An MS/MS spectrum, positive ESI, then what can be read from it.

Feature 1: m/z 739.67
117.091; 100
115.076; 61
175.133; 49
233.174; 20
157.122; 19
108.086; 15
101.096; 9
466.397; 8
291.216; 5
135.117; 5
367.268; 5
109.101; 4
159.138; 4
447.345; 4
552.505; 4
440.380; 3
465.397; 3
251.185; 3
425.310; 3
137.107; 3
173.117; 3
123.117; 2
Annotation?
By mass alone: 157.122 C9H17O2+, 135.117 C10H15+, 117.091 C6H13O2+, 115.076 C6H11O2+, 101.096 C6H13O+. No confident formula. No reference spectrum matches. It comes off at 9.3 min.

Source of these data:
The study covers: Homo sapiens, Felis catus
MS platform: qExactive
Preparation in this study: Swabs extracted 2 h in 70% methanol, dried, redissolved in methanol; Vanquish UHPLC C18 Kinetex column, water/acetonitrile with 0.1% formic acid gradient, QExactive positive mode data-dependent MS/MS.
Method: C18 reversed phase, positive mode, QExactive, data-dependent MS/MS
Extract: 70% methanol swab extract
Study: Fermentation Festival Samples GNPS
